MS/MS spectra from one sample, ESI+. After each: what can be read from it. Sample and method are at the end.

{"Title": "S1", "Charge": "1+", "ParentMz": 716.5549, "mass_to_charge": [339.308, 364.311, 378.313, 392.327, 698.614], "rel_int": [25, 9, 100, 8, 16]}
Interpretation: C40H79NO7P+; most likely C40H78NO7P as [M+H]+. No structure assigned. A better scan would help confirm this. Confidence 0.93. RT 58.8 min.
Fragment ions: m/z 378.313 C20H45NO3P+ | m/z 392.327 C21H47NO3P+

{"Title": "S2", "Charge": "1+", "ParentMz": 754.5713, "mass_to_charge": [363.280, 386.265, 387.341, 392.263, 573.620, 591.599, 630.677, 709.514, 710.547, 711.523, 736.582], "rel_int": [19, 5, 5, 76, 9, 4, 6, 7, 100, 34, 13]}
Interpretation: The ion is C43H81NO7P+. A better scan would help confirm this. RT 60.1 min.

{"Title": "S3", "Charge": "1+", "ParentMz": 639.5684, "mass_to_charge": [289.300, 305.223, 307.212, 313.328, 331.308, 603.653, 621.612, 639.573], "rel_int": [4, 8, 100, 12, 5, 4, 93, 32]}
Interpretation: Tentative composition C43H75O3+. A better scan would help confirm this. Much of the strong signal is not assigned to this ion. RT 59.8 min.

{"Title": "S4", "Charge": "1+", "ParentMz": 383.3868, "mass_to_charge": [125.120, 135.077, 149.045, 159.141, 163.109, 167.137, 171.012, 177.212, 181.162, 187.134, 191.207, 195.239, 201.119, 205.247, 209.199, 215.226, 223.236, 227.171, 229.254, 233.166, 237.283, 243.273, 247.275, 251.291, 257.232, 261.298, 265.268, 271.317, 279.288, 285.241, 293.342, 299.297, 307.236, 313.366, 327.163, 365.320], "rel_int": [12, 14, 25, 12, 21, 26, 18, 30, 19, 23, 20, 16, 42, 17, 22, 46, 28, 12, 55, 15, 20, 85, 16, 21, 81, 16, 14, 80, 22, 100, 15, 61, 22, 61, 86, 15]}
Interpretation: Tentative composition C25H51O2+. A better scan would help confirm this. Much of the strong signal is not assigned to this ion. RT 59.6 min.

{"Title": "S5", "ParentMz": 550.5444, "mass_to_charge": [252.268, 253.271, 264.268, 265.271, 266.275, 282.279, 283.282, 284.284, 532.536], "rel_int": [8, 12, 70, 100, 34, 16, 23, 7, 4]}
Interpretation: The ion is C36H70NO2+. The selected precursor is its M+2 isotope peak. RT 58.6 min.

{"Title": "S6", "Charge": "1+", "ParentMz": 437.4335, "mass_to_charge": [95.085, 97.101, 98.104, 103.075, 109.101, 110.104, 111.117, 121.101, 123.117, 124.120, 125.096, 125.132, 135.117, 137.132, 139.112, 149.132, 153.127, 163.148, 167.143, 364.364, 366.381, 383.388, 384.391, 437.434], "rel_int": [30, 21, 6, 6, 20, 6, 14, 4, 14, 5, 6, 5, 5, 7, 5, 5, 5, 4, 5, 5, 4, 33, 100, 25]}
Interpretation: By mass alone: 153.127 C10H17O+, 137.132 C10H17+, 123.117 C9H15+, 111.117 C8H15+, 109.101 C8H13+, 103.075 C5H11O2+, 97.101 C7H13+, 95.085 C7H11+. Formula: undetermined. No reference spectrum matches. RT 59.7 min.

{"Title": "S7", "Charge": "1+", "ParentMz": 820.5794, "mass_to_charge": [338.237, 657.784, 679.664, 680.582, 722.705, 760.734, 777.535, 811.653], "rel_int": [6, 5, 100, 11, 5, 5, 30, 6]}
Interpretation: Tentative composition C47H83NO8P+. A better scan would help confirm this. RT 58.6 min.

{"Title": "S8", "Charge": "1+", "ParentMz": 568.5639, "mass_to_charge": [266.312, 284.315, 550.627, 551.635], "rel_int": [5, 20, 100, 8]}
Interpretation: Tentative composition C36H74NO3+. Much of the strong signal is not assigned to this ion. RT 59.8 min.

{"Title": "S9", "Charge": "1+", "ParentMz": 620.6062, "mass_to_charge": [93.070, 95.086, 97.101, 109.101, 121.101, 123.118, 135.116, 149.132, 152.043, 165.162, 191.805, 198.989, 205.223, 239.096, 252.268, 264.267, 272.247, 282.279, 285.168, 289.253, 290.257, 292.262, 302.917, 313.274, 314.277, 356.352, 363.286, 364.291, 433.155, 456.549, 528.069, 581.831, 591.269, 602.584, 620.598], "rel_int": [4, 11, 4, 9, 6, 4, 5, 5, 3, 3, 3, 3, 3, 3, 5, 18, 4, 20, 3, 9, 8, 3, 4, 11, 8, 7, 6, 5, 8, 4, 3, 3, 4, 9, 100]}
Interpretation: By mass alone: 149.132 C11H17+, 135.116 C10H15+, 121.101 C9H13+, 109.101 C8H13+, 97.101 C7H13+, 95.086 C7H11+, 93.070 C7H9+. Formula: undetermined. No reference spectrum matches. RT 60.0 min.

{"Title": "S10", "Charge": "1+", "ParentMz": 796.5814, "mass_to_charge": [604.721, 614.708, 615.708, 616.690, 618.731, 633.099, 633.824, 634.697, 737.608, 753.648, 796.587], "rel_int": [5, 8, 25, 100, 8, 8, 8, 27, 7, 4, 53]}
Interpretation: The ion is C45H83NO8P+. A better scan would help confirm this. Much of the strong signal is not assigned to this ion. RT 59.1 min.

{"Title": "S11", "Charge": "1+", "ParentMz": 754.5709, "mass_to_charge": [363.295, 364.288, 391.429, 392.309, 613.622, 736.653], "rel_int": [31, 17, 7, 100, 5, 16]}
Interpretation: The ion is C43H81NO7P+. A better scan would help confirm this. Confidence 0.98. RT 59.0 min.
Fragment ions: m/z 391.429 C28H55+

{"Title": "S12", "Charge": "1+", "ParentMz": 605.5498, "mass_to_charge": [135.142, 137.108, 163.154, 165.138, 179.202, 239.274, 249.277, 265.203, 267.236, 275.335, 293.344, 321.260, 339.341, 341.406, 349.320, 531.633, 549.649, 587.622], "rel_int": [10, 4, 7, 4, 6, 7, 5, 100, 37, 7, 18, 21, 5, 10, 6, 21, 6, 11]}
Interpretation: The ion is C39H73O4+. A better scan would help confirm this. RT 59.5 min.

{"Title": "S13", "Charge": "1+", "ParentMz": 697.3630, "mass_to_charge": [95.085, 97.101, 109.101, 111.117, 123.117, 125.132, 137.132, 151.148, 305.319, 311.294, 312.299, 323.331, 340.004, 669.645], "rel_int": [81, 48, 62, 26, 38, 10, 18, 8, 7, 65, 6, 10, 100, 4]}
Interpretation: By mass alone: 151.148 C11H19+, 137.132 C10H17+, 125.132 C9H17+, 123.117 C9H15+, 111.117 C8H15+, 109.101 C8H13+, 97.101 C7H13+, 95.085 C7H11+. Formula: undetermined. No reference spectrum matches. RT 59.1 min.

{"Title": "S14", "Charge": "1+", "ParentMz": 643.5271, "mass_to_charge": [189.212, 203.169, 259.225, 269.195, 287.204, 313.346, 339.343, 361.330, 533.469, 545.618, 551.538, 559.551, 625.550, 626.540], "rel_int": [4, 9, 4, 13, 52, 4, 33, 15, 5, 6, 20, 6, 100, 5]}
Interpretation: The ion is C41H71O5+. A better scan would help confirm this. Much of the strong signal is not assigned to this ion. RT 59.1 min.

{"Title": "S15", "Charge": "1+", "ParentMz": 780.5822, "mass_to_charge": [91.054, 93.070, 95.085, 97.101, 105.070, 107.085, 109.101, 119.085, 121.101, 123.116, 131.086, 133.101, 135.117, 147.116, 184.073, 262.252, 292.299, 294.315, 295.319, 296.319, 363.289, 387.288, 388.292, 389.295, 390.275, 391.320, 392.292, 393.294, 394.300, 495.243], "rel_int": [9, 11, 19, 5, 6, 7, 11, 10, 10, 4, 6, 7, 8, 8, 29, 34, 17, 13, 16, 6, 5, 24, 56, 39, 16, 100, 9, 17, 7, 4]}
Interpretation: By mass alone: 147.116 C11H15+, 135.117 C10H15+, 133.101 C10H13+, 131.086 C10H11+, 121.101 C9H13+, 119.085 C9H11+, 109.101 C8H13+, 107.085 C8H11+, 105.070 C8H9+, 97.101 C7H13+, 95.085 C7H11+, 93.070 C7H9+, 91.054 C7H7+. Formula: undetermined. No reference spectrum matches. RT 58.9 min.

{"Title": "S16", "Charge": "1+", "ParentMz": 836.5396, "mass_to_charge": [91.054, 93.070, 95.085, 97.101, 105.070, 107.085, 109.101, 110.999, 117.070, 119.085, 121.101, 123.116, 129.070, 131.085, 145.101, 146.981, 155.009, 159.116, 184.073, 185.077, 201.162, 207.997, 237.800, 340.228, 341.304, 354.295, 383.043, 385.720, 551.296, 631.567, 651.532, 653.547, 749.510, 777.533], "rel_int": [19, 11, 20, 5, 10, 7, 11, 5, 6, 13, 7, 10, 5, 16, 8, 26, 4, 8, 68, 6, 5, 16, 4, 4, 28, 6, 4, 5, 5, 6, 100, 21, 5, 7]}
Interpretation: The ion is C46H79NO10P+. Likely class: Glycerophospholipids. Confidence 0.99. RT 58.9 min.
Fragment ions: m/z 91.054 C7H7+ | m/z 93.070 C7H9+ | m/z 95.085 C7H11+ | m/z 97.101 C7H13+ | m/z 105.070 C8H9+ | m/z 107.085 C8H11+ | m/z 109.101 C8H13+ | m/z 117.070 C9H9+ | m/z 119.085 C9H11+ | m/z 121.101 C9H13+ | m/z 123.116 C9H15+ | m/z 129.070 C10H9+ | m/z 131.085 C10H11+ | m/z 145.101 C11H13+ | m/z 155.009 C3H8O5P+ | m/z 159.116 C12H15+ | m/z 184.073 C5H15NO4P+ | m/z 340.228 C22H30NO2+ | m/z 341.304 C21H41O3+ | m/z 551.296 C26H48O10P+ | m/z 631.567 C41H75O4+ | m/z 653.547 C43H73O4+ | m/z 749.510 C43H74O8P+ (C3H5NO2 lost)

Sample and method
Organism: Mus musculus
Instrument: LTQ Orbitrap Velos
Study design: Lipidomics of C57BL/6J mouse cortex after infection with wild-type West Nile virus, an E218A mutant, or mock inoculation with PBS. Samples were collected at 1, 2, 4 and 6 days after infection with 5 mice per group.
Sample metadata: treatment: mock (PBS); time: 4 days; extract: MPLEx chloroform/methanol, lipid phase; material: brain cortex; strain: C57BL/6J; method: LC-MS/MS lipidomics, positive mode, C18 150 mm
Dataset: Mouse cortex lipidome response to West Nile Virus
